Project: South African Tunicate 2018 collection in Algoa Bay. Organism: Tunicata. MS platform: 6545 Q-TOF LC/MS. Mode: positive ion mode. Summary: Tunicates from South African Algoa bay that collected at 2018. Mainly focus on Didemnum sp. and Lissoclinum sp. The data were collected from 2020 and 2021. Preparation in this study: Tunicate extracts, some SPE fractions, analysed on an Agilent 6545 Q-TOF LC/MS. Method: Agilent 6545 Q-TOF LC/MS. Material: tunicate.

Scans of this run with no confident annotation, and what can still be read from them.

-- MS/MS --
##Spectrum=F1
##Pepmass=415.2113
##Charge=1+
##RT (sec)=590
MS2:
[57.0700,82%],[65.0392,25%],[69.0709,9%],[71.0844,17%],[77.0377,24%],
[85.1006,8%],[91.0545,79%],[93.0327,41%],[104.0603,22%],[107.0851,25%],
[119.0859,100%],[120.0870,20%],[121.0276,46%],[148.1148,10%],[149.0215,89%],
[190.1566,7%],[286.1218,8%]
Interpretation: Ion formula C24H31O6+; adduct and structure open. A better scan would help confirm this.
Peaks:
  57.0700 C4H9+
  65.0392 C5H5+
  77.0377 C6H5+
  85.1006 C6H13+
  91.0545 C7H7+
  93.0327 C6H5O+
  107.0851 C8H11+
  119.0859 C9H11+
  121.0276 C7H5O2+
Possible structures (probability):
  Schizandrin, COc1cc2c(c(OC)c1OC)-c1c(cc(OC)c(OC)c1OC)CC(C)(O)C(C)C2 as [M+H-H2O]+ 26%
  CCc1ccc(C2OC3COC(c4ccc(CC)cc4)OC3C(C(O)CO)O2)cc1 as [M+H]+ 17%
  not listed 57%

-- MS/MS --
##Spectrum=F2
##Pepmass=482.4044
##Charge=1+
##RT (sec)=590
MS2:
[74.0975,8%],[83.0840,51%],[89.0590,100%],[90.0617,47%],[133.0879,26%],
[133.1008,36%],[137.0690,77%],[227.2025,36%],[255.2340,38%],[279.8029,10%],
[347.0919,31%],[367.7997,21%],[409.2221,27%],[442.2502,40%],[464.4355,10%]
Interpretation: Low-mass fragments fit 133.1008 C10H13+, 89.0590 C4H9O2+.

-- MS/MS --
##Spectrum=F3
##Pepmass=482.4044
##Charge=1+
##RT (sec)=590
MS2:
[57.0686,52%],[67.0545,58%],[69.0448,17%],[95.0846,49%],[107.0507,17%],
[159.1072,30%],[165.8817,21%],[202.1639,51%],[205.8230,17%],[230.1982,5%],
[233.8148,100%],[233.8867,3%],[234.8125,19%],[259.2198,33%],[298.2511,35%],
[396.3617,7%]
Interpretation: Low-mass fragments fit 95.0846 C7H11+, 69.0448 C3H5N2+, 67.0545 C5H7+.

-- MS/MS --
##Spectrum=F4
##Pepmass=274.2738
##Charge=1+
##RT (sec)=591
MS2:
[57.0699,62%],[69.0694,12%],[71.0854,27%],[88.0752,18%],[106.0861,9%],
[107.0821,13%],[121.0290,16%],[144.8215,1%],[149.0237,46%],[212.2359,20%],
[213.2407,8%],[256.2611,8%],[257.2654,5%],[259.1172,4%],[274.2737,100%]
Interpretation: Ion formula C16H36NO2+; adduct and structure open.
Peaks:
  57.0699 C4H9+
  69.0694 C5H9+
  71.0854 C5H11+
  88.0752 C4H10NO+ (loss of C12H26O)
  106.0861 C4H12NO2+ (loss of C12H24)
  274.2737 precursor
Possible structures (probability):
  Palmitic acid, CCCCCCCCCCCCCCCC(=O)O as [M+NH4]+ 30%
  Lauryldiethanolamine, CCCCCCCCCCCCN(CCO)CCO as [M+H]+ 6%
  not listed 64%

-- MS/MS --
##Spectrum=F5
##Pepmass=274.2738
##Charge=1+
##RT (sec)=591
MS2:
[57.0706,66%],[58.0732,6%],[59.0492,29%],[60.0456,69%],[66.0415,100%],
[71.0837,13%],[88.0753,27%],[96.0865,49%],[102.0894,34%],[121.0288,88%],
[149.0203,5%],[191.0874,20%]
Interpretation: Tentative composition C16H36NO2+.

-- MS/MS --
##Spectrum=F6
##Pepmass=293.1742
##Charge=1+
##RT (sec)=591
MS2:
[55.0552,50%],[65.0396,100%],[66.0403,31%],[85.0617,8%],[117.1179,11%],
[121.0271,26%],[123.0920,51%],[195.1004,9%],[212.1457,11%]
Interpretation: Ion formula C17H25O4+; adduct and structure open. A better scan would help confirm this.

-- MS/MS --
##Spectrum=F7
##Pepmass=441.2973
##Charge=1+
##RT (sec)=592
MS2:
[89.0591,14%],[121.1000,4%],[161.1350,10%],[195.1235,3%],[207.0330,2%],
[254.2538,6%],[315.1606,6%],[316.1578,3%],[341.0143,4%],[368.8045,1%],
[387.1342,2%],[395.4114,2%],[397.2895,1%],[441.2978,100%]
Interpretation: Tentative composition C26H42NaO4+. A better scan would help confirm this.

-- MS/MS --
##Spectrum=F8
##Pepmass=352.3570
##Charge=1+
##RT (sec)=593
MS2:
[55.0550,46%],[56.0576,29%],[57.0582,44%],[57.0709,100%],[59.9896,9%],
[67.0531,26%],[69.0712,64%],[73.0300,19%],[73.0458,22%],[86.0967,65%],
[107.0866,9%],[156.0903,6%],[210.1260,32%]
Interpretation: Tentative composition C23H46NO+.

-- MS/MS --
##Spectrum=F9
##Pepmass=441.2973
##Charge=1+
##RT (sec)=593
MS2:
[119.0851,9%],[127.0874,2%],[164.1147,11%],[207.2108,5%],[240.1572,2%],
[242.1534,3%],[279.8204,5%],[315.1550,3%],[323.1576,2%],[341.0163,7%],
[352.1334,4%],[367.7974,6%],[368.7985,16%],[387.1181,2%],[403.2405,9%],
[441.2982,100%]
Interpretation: Tentative composition C26H42NaO4+. A better scan would help confirm this.

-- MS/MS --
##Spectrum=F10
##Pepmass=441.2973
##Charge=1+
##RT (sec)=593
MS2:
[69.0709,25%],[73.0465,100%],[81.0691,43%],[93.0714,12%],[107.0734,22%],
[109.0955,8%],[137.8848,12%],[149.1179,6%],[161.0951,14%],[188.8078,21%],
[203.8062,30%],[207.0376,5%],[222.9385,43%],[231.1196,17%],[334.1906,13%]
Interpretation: Tentative composition C26H42NaO4+. Much of the strong signal is not assigned to this ion.

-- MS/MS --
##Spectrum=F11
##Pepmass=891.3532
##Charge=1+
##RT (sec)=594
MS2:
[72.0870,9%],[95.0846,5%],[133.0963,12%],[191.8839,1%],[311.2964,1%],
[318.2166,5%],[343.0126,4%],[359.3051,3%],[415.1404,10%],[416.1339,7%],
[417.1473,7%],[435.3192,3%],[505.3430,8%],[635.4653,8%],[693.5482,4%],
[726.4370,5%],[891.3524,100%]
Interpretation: Ion C53H58NaO7P2+, likely [M+Na]+ of C53H58O7P2; structure open. Another ion of the same compound would help confirm this.
Peaks:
  95.0846 C7H11+
  415.1404 C17H30NaO6P2+
  891.3524 precursor

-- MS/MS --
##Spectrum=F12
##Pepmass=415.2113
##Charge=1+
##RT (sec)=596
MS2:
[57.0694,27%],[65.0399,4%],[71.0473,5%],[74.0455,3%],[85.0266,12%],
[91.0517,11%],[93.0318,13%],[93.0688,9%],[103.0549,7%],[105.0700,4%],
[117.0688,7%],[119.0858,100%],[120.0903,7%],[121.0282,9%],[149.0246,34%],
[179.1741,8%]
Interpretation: Ion formula C24H31O6+; adduct and structure open. A better scan would help confirm this.
Peaks:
  57.0694 C4H9+
  103.0549 C8H7+
  105.0700 C8H9+
  119.0858 C9H11+
  121.0282 C7H5O2+
Possible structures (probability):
  Schizandrin, COc1cc2c(c(OC)c1OC)-c1c(cc(OC)c(OC)c1OC)CC(C)(O)C(C)C2 as [M+H-H2O]+ 29%
  CCc1ccc(C2OC3COC(c4ccc(CC)cc4)OC3C(C(O)CO)O2)cc1 as [M+H]+ 18%
  not listed 53%

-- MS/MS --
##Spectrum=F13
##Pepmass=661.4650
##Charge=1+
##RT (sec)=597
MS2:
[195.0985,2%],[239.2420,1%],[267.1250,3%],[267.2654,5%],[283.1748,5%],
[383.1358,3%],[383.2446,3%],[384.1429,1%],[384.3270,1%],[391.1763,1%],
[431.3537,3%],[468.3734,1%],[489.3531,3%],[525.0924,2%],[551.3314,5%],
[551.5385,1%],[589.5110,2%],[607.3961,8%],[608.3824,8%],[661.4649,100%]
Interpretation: Ion formula C37H66NaO8+; adduct and structure open. A better scan would help confirm this.

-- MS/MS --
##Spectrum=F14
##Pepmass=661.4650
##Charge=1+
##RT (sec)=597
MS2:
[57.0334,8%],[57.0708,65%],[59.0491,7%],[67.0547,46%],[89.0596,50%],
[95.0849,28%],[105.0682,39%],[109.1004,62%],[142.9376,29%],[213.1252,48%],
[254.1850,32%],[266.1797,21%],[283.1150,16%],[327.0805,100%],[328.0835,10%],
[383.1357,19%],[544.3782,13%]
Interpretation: Tentative composition C37H66NaO8+. A better scan would help confirm this.
Peaks:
  57.0334 C3H5O+
  57.0708 C4H9+
  59.0491 C3H7O+
  67.0547 C5H7+
  95.0849 C7H11+
  109.1004 C8H13+
  213.1252 C13H18NaO+
  283.1150 C12H20NaO6+

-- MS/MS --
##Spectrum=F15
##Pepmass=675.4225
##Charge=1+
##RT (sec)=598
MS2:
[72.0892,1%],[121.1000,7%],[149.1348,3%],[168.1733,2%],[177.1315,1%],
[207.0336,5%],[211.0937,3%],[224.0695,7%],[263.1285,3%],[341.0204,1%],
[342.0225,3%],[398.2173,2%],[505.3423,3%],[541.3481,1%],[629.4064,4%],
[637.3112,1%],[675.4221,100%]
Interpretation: Tentative composition C40H60NaO7+. Another ion of the same compound would help confirm this.
